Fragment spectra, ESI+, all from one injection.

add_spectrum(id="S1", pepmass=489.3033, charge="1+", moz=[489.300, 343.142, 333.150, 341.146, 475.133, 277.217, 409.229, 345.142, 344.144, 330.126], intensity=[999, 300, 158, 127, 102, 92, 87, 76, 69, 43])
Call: Formula: undetermined. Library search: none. Observed at 1597 s.

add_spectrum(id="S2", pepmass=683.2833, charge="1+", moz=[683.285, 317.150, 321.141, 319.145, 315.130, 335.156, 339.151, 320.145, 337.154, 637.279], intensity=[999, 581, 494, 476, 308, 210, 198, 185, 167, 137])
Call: Mass differences fit CH2O2 to 637.279. Formula: undetermined. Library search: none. Observed at 1613 s.

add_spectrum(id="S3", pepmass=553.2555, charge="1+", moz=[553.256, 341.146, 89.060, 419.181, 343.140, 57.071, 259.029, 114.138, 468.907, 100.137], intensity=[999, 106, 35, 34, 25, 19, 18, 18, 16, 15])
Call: Small ions: 89.060 C4H9O2+, 57.071 C4H9+. Commonly read as 89.060 (polyethylene glycol unit), though other structures fit. Formula: undetermined. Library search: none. Observed at 1591 s.

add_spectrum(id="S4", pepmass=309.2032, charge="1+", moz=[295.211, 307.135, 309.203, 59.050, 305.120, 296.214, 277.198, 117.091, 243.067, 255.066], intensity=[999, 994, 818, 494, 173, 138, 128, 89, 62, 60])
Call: Best ion formula, uncertain: C16H30NaO4+. This spectrum alone may not be enough to confirm it. Some main peaks are unassigned, so the spectrum may be mixed. Observed at 1617 s.

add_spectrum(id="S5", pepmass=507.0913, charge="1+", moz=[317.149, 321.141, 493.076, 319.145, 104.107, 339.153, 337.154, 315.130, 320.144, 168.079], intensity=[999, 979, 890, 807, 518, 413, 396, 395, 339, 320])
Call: Small ions: 104.107 C5H14NO+. Commonly read as 104.107 (choline), though other structures fit. Formula: undetermined. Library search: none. Observed at 1604 s.

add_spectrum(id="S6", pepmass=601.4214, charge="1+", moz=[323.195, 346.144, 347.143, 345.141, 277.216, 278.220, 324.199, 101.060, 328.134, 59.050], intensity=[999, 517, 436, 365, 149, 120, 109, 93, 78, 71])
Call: Small ions: 101.060 C5H9O2+. Formula: undetermined. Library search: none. Observed at 1607 s.

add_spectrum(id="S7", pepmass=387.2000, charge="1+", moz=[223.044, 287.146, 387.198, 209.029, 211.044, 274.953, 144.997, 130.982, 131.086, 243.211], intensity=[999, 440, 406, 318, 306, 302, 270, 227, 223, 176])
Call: Small ions: 131.086 C10H11+. Formula: undetermined. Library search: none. Observed at 1614 s.

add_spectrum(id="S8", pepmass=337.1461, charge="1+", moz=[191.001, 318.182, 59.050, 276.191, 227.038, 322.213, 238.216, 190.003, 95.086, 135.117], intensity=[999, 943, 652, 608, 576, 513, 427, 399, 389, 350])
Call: Small ions: 135.117 C10H15+, 95.086 C7H11+. Formula: undetermined. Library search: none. Observed at 1593 s.

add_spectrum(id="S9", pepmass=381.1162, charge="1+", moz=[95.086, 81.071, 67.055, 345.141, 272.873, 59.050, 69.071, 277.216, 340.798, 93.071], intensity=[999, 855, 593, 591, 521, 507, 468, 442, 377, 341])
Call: Mass differences fit HCl to 345.141. Small ions: 95.086 C7H11+, 93.071 C7H9+, 81.071 C6H9+, 69.071 C5H9+, 67.055 C5H7+. Formula: undetermined. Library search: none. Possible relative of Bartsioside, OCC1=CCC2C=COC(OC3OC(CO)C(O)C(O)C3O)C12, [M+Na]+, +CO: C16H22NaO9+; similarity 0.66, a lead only. Observed at 1592 s.

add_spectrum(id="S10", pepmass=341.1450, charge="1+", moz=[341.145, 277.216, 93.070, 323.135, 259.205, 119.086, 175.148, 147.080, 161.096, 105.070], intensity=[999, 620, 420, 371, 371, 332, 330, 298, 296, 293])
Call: Best ion formula, uncertain: C24H22P+. May be an in-source fragment. Observed at 1596 s.

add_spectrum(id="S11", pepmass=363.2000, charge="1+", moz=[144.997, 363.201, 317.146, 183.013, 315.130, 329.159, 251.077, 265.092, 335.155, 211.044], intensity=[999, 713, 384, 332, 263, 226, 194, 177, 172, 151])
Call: Formula: undetermined. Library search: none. Observed at 1616 s.

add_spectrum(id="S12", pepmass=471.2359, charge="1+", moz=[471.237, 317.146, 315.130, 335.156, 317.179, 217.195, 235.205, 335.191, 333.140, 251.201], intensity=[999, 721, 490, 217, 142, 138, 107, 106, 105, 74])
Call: Formula: undetermined. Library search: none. Observed at 1609 s.

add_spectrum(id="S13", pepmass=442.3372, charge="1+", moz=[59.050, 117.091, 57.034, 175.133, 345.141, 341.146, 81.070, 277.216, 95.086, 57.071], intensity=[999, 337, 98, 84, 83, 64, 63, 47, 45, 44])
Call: Likely PPG (7), CC(O)COC(C)COC(C)COC(C)COC(C)COC(C)COC(C)CO or a close isomer (C21H44O8, [M+NH4]+). Likely class: Organooxygen compounds. (p = 0.89). Observed at 1600 s.
Candidates for C21H44O8 [M+NH4]+, with the chance of each: PPG (7), CC(O)COC(C)COC(C)COC(C)COC(C)COC(C)COC(C)CO, p=32%; CC(O)COCC(C)OCC(C)OCC(C)OCC(C)OCC(C)OCC(C)O, p=6%; other, p=62%
Peak formulas, by exact mass: m/z 175.133 C9H19O3+; m/z 117.091 C6H13O2+; m/z 95.086 C7H11+; m/z 81.070 C6H9+; m/z 59.050 C3H7O+; m/z 57.071 C4H9+; m/z 57.034 C3H5O+

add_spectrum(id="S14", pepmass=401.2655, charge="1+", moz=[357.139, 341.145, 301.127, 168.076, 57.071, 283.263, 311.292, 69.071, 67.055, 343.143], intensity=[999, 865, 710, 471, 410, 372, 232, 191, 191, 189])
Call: Small ions: 69.071 C5H9+, 67.055 C5H7+. Formula: undetermined. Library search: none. Observed at 1593 s.

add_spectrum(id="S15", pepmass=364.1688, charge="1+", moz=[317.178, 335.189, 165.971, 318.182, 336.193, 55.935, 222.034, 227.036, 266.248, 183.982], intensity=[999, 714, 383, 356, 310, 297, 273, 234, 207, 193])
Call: Likely iron adduct ion: FeC17H30N3O2+. (p = 0.78). Observed at 1595 s.

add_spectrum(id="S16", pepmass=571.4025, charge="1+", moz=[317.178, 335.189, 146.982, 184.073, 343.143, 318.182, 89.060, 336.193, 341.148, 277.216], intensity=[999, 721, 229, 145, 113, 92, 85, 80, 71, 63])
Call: Small ions: 89.060 C4H9O2+. Formula: undetermined. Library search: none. Observed at 1599 s.

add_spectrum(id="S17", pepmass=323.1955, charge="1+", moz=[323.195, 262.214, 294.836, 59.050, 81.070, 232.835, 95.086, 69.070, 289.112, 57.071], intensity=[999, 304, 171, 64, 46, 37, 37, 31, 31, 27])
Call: Small ions: 95.086 C7H11+, 81.070 C6H9+, 69.070 C5H9+, 59.050 C3H7O+. Formula: undetermined. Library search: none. Observed at 1592 s.

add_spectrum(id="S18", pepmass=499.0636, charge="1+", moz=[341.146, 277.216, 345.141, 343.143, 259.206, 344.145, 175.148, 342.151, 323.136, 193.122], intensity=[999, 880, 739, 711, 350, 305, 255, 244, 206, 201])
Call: Formula: undetermined. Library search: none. Observed at 1594 s.

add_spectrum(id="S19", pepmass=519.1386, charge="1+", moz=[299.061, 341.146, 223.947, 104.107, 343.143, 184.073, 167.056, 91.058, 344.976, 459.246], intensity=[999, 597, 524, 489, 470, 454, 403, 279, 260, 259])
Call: Reads as siloxane background ion. This scan alone may not settle the call. (p = 0.93). Observed at 1610 s.

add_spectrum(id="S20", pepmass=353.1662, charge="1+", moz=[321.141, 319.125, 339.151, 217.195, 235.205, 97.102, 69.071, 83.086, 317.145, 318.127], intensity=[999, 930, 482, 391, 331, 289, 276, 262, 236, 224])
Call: Mass differences fit CH4O to 321.141, 2 H2O to 317.145. Small ions: 97.102 C7H13+, 83.086 C6H11+, 69.071 C5H9+. Formula: undetermined. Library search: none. Observed at 1617 s.

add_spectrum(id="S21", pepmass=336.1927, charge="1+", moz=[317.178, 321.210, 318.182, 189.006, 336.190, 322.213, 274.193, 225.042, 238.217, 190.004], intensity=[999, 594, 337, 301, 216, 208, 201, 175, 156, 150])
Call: Mass differences fit H3PO4 to 238.217. Formula: undetermined. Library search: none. Observed at 1600 s.

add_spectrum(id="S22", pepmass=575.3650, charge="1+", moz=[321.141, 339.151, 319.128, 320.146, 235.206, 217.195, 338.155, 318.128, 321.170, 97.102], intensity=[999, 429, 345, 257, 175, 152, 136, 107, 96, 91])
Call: Small ions: 97.102 C7H13+. Formula: undetermined. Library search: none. Observed at 1603 s.

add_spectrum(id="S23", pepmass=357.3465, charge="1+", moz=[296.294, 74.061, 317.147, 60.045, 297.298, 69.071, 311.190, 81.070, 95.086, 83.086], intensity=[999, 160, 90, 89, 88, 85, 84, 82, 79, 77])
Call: Best ion formula, uncertain: C21H45N2O2+. This scan alone may not settle the call. Observed at 1604 s.

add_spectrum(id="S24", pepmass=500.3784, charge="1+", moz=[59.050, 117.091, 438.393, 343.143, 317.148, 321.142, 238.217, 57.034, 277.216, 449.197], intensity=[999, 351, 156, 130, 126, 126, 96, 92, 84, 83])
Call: Likely PPG (8), CC(O)COC(C)COC(C)COC(C)COC(C)COC(C)COC(C)COC(C)CO (C24H50O9, [M+NH4]+). Likely class: Organooxygen compounds. (p = 0.78). Observed at 1613 s.
Candidates for C24H50O9 [M+NH4]+, with the chance of each: PPG (8), CC(O)COC(C)COC(C)COC(C)COC(C)COC(C)COC(C)COC(C)CO, p=78%; other, p=22%
Peak formulas, by exact mass: m/z 238.217 C15H28NO+; m/z 117.091 C6H13O2+; m/z 59.050 C3H7O+; m/z 57.034 C3H5O+

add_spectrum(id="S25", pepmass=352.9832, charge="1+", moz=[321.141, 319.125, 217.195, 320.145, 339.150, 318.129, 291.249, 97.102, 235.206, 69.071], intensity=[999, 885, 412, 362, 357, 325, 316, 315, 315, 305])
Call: Small ions: 97.102 C7H13+, 69.071 C5H9+. Formula: undetermined. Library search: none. Observed at 1601 s.

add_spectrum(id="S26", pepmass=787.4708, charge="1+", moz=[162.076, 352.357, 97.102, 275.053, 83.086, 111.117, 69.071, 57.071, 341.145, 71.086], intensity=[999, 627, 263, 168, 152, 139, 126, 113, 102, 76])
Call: Small ions: 111.117 C8H15+, 97.102 C7H13+, 83.086 C6H11+, 71.086 C5H11+, 69.071 C5H9+. Formula: undetermined. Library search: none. Observed at 1601 s.

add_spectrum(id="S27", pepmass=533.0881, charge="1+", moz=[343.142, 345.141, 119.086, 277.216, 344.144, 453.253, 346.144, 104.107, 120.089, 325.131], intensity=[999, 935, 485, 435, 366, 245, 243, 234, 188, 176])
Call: Small ions: 119.086 C9H11+, 104.107 C5H14NO+. Commonly read as 104.107 (choline), though other structures fit. Formula: undetermined. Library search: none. Observed at 1591 s.

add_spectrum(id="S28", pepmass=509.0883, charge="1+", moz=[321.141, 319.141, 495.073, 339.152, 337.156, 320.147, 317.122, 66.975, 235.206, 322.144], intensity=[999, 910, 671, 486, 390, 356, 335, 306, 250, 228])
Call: Formula: undetermined. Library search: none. Observed at 1616 s.

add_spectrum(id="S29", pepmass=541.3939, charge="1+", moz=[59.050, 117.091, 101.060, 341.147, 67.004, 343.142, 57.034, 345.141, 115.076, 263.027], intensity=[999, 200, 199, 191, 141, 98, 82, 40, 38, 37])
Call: Likely PPG (9), CC(O)COC(C)COC(C)COC(C)COC(C)COC(C)COC(C)COC(C)COC(C)CO or a close isomer (C27H56O10, [M+H]+). Likely class: Organooxygen compounds. (p = 0.88). Observed at 1596 s.
Candidates for C27H56O10 [M+H]+, with the chance of each: PPG (9), CC(O)COC(C)COC(C)COC(C)COC(C)COC(C)COC(C)COC(C)COC(C)CO, p=45%; other, p=55%
Peak formulas, by exact mass: m/z 117.091 C6H13O2+; m/z 101.060 C5H9O2+; m/z 59.050 C3H7O+; m/z 57.034 C3H5O+

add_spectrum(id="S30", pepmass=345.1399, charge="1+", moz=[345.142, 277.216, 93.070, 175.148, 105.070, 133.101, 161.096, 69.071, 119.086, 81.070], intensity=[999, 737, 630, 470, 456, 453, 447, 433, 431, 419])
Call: Small ions: 133.101 C10H13+, 119.086 C9H11+, 105.070 C8H9+, 93.070 C7H9+, 81.070 C6H9+, 69.071 C5H9+. Formula: undetermined. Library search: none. Observed at 1600 s.

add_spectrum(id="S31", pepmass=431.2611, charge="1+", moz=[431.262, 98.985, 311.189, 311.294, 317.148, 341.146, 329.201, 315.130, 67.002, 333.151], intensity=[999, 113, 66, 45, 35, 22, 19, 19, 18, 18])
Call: Best ion formula, uncertain: C20H40NaO8+. Another ion of the same compound would help confirm this. Observed at 1608 s.

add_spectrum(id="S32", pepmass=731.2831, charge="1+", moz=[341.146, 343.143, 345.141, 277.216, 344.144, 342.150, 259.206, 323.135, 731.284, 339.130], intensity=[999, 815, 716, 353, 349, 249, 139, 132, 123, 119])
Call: Ranked ion formulas (unconfirmed): C27H47N4O19+ 0.54. If right, neutral C27H46N4O19, [M+H]+. Assuming C27H47N4O19+: main product ions: 339.130 C13H23O10+, 259.206 C18H27O+. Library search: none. Observed at 1595 s.

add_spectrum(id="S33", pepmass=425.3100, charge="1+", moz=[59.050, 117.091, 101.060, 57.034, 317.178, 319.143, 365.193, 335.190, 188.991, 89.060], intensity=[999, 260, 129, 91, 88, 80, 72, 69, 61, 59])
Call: [M+H]+ of C21H44O8; best candidate, uncertain: PPG (7), CC(O)COC(C)COC(C)COC(C)COC(C)COC(C)COC(C)CO. Likely class: Organooxygen compounds. (p = 0.69). Observed at 1609 s.
Candidates for C21H44O8 [M+H]+, with the chance of each: PPG (7), CC(O)COC(C)COC(C)COC(C)COC(C)COC(C)COC(C)CO, p=69%; other, p=31%
Peak formulas, by exact mass: m/z 117.091 C6H13O2+; m/z 101.060 C5H9O2+; m/z 89.060 C4H9O2+; m/z 59.050 C3H7O+; m/z 57.034 C3H5O+

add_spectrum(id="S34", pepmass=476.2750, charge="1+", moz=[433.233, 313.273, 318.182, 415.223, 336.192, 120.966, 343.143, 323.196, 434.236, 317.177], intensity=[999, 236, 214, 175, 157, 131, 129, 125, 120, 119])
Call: Best ion formula, uncertain: C21H44NNaO7P+. (p = 0.68). Observed at 1594 s.
Peak formulas, by exact mass: m/z 433.233 C19H39NaO7P+; m/z 415.223 C19H37NaO6P+; m/z 336.192 C13H32NNaO5P+; m/z 318.182 C13H30NNaO4P+

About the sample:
Organism or sample type: Bathymodiolus puteoserpentis
Mass spectrometer: Q Exactive
Preparation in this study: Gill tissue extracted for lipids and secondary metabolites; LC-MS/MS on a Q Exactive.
Material: gill tissue
Study: Bathymodiolus comp
